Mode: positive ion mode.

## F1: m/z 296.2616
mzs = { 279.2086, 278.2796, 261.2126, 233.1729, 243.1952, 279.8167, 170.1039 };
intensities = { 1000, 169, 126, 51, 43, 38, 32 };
Tentative composition C18H34NO2+. This scan alone may not settle the call. Much of the strong signal is not assigned to this ion. RT = 18.1 min

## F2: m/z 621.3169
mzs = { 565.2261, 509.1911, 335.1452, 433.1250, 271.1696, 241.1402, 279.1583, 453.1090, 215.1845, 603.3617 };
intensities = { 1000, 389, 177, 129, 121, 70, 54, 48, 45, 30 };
The ion is C33H51O7P2+. This scan alone may not settle the call. Much of the strong signal is not assigned to this ion. RT = 18.1 min

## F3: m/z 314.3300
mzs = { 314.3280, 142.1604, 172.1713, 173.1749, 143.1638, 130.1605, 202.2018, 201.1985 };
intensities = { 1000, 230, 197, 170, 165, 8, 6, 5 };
No confident formula. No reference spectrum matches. RT = 18.2 min

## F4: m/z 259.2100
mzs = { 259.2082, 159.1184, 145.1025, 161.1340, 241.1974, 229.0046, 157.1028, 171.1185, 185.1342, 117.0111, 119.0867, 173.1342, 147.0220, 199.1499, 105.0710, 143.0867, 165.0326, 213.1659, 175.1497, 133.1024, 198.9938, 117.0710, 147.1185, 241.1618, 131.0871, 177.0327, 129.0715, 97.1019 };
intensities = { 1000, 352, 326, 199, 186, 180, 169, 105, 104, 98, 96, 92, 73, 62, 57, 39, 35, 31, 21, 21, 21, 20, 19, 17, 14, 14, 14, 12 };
Tentative composition C18H27O+. Estimated probability 0.80. RT = 18.3 min.
Annotated peaks: 105.0710 C8H9+; 117.0710 C9H9+; 119.0867 C9H11+; 131.0871 C10H11+; 133.1024 C10H13+; 143.0867 C11H11+; 145.1025 C11H13+; 147.1185 C11H15+; 157.1028 C12H13+; 159.1184 C12H15+; 161.1340 C12H17+ (C6H10O lost); 171.1185 C13H15+ (C5H12O lost); 173.1342 C13H17+ (C5H10O lost); 175.1497 C13H19+ (C5H8O lost); 185.1342 C14H17+ (C4H10O lost); 199.1499 C15H19+ (C3H8O lost); 213.1659 C16H21+ (C2H6O lost); 241.1974 C18H25+ (H2O lost); 259.2082 precursor

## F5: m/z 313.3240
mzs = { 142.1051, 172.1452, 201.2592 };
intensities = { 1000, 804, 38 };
The ion is C19H41N2O+. This scan alone may not settle the call. Much of the strong signal is not assigned to this ion. RT = 18.5 min

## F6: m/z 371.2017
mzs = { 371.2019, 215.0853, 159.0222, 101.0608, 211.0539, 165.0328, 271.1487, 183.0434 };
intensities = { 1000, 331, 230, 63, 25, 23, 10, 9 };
Reads as metal adduct ion. Estimated probability 0.51. RT = 18.7 min

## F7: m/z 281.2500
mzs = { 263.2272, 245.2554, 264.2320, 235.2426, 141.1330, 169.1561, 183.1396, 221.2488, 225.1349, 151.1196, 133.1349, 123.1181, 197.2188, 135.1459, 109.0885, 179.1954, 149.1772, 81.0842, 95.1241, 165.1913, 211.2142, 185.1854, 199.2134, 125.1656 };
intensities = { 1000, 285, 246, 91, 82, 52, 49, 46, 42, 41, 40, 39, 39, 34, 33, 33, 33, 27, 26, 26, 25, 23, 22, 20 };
Tentative composition C18H33O2+. Much of the strong signal is not assigned to this ion. RT = 19.0 min

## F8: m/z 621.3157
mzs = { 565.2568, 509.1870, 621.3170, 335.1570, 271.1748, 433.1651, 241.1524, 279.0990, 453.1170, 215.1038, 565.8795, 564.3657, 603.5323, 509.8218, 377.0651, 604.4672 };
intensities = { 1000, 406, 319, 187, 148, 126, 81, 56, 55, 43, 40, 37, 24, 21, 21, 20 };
The ion is C33H51O7P2+. This scan alone may not settle the call. RT = 19.3 min

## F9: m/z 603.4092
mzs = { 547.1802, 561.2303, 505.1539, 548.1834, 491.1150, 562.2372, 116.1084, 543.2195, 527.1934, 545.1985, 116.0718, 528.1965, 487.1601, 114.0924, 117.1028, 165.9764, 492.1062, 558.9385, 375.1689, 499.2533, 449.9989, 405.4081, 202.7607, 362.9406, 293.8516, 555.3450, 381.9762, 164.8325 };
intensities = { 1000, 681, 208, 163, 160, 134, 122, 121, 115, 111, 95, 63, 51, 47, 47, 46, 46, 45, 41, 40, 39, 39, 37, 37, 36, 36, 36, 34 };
Low-mass fragments fit 116.1084 C6H14NO+, 116.0718 C5H10NO2+. No confident formula. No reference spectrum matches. RT = 19.3 min

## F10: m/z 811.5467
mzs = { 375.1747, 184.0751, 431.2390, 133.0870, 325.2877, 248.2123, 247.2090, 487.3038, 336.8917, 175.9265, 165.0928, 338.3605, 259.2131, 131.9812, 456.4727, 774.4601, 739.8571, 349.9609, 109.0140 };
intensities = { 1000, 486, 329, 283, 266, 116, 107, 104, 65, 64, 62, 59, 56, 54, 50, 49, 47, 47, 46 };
Low-mass fragments fit 165.0928 C10H13O2+, 133.0870 C6H13O3+. Often a marker: 133.0870 (polyethylene glycol unit); isomers are possible. No confident formula. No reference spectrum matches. RT = 19.8 min

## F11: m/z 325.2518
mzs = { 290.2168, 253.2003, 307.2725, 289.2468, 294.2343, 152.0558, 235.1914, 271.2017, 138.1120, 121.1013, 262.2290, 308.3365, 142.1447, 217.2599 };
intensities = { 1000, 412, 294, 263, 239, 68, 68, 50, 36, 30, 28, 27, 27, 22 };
The ion is C18H33N2O3+. This scan alone may not settle the call. RT = 19.9 min

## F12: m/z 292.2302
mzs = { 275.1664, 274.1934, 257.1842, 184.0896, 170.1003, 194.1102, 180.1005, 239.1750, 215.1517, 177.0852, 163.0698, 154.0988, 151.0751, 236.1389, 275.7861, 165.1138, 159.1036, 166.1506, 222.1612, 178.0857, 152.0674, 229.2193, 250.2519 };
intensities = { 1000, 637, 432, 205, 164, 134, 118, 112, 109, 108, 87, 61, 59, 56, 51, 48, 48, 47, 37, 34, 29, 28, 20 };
Tentative composition C18H30NO2+. Much of the strong signal is not assigned to this ion. RT = 20.0 min

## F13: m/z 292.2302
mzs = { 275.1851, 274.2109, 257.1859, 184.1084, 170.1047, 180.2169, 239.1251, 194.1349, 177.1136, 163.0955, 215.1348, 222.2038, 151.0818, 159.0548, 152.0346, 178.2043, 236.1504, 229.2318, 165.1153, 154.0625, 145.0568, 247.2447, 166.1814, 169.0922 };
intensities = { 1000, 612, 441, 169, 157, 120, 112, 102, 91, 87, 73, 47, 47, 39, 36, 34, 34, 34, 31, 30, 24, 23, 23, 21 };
Tentative composition C18H30NO2+. Much of the strong signal is not assigned to this ion. RT = 20.1 min

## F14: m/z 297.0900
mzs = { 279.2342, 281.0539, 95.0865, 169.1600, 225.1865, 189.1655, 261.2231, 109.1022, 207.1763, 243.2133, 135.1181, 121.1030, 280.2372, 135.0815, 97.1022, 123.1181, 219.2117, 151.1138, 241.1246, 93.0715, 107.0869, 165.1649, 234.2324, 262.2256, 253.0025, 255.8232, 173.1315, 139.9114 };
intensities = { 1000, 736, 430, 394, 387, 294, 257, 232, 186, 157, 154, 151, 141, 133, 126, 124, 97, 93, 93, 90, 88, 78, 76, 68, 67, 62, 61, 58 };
Tentative composition C16H13N2O4+. This spectrum alone may not be enough to confirm it. RT = 20.3 min

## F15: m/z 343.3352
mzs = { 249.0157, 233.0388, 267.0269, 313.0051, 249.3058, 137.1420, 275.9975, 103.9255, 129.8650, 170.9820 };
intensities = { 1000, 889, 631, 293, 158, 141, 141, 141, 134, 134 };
Tentative composition C20H43N2O2+. This scan alone may not settle the call. RT = 20.3 min

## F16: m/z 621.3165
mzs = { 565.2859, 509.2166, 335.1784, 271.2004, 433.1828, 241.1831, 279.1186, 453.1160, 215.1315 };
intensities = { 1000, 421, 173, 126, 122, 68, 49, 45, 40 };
The ion is C33H51O7P2+. This scan alone may not settle the call. RT = 20.4 min

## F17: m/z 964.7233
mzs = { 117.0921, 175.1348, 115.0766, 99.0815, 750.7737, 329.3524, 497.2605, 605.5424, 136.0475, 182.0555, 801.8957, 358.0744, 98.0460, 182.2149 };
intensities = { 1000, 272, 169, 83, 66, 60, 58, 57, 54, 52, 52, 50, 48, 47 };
[M+NH4]+ of C48H98O17, probably CC(O)COC(C)COC(C)COC(C)COC(C)COC(C)COC(C)COC(C)COC(C)COC(C)COC(C)COC(C)COC(C)COC(C)COC(C)COC(C)CO. Class: Organooxygen compounds. Estimated probability 0.72. RT = 20.6 min.
Annotated peaks: 99.0815 C6H11O+; 115.0766 C6H11O2+; 117.0921 C6H13O2+; 175.1348 C9H19O3+; 605.5424 C35H73O7+
Candidates for C48H98O17 [M+NH4]+, with the chance of each: CC(O)COC(C)COC(C)COC(C)COC(C)COC(C)COC(C)COC(C)COC(C)COC(C)COC(C)COC(C)COC(C)COC(C)COC(C)COC(C)CO 0.72; not listed 0.28

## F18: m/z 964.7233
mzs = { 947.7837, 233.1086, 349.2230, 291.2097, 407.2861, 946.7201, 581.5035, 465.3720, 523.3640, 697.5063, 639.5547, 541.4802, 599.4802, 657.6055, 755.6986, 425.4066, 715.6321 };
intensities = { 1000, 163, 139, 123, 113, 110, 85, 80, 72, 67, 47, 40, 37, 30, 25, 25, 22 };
The ion is C48H102NO17+. This scan alone may not settle the call. Much of the strong signal is not assigned to this ion. RT = 20.6 min

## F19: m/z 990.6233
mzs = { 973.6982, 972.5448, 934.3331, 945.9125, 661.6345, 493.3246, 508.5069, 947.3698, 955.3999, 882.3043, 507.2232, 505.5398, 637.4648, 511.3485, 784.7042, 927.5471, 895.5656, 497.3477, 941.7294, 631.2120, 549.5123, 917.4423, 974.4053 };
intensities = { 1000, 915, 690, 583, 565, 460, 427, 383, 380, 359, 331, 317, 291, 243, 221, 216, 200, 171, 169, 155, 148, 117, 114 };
Tentative composition C58H90NO8P2+. This ion alone may not settle the call. RT = 20.7 min

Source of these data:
Sample origin: Mus musculus
Mass spectrometer: LTQ Orbitrap Velos
Preparation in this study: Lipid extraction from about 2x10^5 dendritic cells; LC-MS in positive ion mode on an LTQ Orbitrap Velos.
This injection: treatment: mock inoculum; method: lipidomics, positive mode, LTQ Orbitrap Velos; time: 12 h; material: dendritic cells
Title: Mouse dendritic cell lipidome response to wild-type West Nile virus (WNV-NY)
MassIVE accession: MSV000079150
